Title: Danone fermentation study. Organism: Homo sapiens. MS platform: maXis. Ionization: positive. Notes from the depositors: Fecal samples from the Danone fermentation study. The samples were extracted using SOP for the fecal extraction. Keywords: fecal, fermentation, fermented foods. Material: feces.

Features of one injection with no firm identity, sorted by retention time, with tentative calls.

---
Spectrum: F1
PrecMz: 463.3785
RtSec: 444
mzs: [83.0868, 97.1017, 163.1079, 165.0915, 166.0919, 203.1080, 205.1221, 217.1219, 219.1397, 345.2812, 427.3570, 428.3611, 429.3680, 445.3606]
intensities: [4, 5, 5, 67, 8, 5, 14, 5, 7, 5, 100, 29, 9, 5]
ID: Best ion formula, uncertain: C29H51O4+. This scan alone may not settle the call.
Annotated peaks: 427.3570 C29H47O2+ (loss of 2 H2O); 217.1219 C14H17O2+; 205.1221 C13H17O2+; 165.0915 C10H13O2+; 97.1017 C7H13+

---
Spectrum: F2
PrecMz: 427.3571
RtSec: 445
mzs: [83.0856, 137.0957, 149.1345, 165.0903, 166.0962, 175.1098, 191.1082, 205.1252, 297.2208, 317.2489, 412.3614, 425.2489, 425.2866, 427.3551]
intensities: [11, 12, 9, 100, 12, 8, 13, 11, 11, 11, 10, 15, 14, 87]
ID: Likely formula C29H46O2 ([M+H]+, ion C29H47O2+). Class: Prenol lipids.
Ranked candidates for C29H46O2 [M+H]+: CC(C)=CCCC(C)=CCCC(C)CCCC1(C)CCc2c(C)c(O)c(C)c(C)c2O1 (32%); C=CC(C(C)CCC=C(C)CCCC(C)C)C1(C)CCc2c(C)c(O)c(C)c(C)c2O1 (7%); Cc1c(C)c2c(c(C)c1O)CCC(C)(CCCC(C)CC=CC(C)C=CCC(C)C)O2 (6%); CC(C)=CCCC(C)CCCC(C)=CCCC1(C)CCc2c(C)c(O)c(C)c(C)c2O1 (in silico) (3%); something else (52%)
Annotated peaks: 427.3551 C29H47O2+ (precursor); 317.2489 C21H33O2+; 297.2208 C21H29O+; 165.0903 C10H13O2+; 137.0957 C9H13O+; 83.0856 C6H11+

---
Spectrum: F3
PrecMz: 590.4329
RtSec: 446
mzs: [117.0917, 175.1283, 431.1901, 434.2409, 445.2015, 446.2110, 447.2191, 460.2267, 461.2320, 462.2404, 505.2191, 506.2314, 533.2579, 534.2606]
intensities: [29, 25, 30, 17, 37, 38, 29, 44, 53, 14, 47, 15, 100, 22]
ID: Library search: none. No formula scored well. Small ions: 117.0917 C6H13O2+.

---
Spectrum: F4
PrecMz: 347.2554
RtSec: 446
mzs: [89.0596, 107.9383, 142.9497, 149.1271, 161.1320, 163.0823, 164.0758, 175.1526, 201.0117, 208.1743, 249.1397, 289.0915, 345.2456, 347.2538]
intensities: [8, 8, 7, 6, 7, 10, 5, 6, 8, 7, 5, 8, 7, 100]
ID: Best ion formula, uncertain: C20H36NaO3+. Another ion of the same compound would help confirm this.

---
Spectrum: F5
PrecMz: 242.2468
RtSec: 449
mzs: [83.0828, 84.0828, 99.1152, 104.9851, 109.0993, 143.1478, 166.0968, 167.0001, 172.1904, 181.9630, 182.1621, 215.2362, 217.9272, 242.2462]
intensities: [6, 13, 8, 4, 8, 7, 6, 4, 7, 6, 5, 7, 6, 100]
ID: Best ion formula, uncertain: C15H32NO+. This scan alone may not settle the call.

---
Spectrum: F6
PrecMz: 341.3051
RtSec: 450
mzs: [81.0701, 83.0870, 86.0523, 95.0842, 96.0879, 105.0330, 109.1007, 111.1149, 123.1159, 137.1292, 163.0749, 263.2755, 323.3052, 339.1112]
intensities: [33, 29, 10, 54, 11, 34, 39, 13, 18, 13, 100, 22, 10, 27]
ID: The ion is C21H41O3+. This scan alone may not settle the call.

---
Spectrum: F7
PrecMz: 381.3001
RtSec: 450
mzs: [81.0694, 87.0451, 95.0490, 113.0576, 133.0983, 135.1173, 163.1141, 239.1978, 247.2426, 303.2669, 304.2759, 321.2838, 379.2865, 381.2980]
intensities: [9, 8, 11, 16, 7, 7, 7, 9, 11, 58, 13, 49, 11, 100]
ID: Likely formula C23H40O4 ([M+H]+, ion C23H41O4+).

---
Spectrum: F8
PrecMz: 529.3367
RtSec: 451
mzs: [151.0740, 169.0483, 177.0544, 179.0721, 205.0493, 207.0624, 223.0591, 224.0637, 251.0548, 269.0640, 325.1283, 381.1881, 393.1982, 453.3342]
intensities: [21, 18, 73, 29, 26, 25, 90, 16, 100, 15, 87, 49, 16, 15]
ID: Best ion formula, uncertain: C28H49O9+.

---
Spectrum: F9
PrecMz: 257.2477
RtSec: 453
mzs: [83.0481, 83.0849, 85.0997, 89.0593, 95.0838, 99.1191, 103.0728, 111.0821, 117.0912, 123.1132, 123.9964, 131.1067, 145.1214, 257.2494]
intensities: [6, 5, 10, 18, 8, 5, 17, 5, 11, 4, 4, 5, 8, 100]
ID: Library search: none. No formula scored well. Small ions: 131.1067 C7H15O2+, 117.0912 C6H13O2+, 89.0593 C4H9O2+, 83.0849 C6H11+.

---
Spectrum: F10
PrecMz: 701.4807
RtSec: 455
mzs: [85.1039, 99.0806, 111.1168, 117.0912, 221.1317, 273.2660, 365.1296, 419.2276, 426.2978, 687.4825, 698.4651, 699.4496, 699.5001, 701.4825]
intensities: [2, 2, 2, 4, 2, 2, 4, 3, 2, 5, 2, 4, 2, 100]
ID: Best ion formula, uncertain: C36H70NaO11+. This scan alone may not settle the call.

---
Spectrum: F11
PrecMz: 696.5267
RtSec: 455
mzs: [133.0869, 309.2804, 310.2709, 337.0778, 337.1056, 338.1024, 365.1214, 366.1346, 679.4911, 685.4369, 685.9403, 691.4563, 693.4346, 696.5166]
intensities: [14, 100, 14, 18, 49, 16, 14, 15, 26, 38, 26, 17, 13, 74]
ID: Best ion formula, uncertain: C36H74NO11+. This scan alone may not settle the call.

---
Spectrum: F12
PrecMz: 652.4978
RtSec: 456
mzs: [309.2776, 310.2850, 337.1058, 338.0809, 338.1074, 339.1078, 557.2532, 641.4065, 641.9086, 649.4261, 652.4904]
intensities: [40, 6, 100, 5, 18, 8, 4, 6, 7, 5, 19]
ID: The ion is C34H70NO10+.

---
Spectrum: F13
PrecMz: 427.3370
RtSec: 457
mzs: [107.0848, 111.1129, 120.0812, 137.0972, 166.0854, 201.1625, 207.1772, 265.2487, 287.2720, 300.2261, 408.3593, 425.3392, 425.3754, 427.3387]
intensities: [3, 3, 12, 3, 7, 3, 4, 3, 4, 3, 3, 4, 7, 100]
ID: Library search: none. No formula scored well. Small ions: 120.0812 C8H10N+, 107.0848 C8H11+.

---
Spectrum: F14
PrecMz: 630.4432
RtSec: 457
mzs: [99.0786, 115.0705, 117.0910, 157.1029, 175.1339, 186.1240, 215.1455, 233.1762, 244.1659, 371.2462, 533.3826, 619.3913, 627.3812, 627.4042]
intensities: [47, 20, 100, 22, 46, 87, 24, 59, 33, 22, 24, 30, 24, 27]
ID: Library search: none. No formula scored well. Small ions: 117.0910 C6H13O2+.

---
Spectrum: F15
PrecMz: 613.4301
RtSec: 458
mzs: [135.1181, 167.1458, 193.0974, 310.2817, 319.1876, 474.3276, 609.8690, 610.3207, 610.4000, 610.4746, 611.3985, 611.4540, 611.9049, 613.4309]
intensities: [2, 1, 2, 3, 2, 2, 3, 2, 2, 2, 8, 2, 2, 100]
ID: Best ion formula, uncertain: C32H62NaO9+. Another ion of the same compound would help confirm this.
